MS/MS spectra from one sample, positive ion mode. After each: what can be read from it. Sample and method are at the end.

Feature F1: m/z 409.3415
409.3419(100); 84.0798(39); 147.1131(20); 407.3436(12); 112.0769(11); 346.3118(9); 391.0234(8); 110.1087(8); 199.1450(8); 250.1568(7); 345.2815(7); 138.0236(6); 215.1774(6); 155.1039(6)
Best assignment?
Composition C24H45N2O3+; not identified further. This scan alone may not settle the call. Observed at 5.8 min.

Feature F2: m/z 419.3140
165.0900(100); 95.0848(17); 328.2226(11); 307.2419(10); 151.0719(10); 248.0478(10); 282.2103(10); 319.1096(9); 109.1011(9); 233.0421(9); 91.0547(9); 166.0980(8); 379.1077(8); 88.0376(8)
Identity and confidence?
Low-mass fragments fit 109.1011 C8H13+, 91.0547 C7H7+. Formula: undetermined. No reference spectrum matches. Observed at 5.9 min.

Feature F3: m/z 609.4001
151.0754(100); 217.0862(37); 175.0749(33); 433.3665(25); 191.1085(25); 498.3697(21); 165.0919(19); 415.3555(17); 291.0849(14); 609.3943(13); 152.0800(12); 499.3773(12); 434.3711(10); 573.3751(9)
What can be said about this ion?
Ion C34H57O9+, likely [M+H]+ of C34H56O9; structure open. (p = 0.87). Observed at 6.7 min.
Peak formulas, by exact mass: m/z 151.0754 C9H11O2+; m/z 165.0919 C10H13O2+; m/z 175.0749 C11H11O2+; m/z 217.0862 C13H13O3+; m/z 415.3555 C28H47O2+ loss of C6H10O7; m/z 433.3665 C28H49O3+ loss of C6H8O6; m/z 498.3697 C32H50O4+•; m/z 499.3773 C32H51O4+ loss of C2H6O5; m/z 609.3943 C34H57O9+ (precursor)

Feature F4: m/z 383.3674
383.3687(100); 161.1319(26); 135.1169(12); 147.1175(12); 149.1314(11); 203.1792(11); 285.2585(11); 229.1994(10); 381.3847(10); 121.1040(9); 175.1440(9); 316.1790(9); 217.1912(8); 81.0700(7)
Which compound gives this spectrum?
Composition C28H47+; not identified further. Observed at 8.1 min.

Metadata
Species: Homo sapiens
MS platform: maXis
Study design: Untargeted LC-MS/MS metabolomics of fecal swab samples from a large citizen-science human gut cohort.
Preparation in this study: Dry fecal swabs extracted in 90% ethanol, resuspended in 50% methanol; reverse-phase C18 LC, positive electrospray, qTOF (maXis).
Clinical group: unhealthy (not otherwise specified)
Extract: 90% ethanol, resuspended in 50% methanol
Material: feces
Study: AmericanGut3K dataset
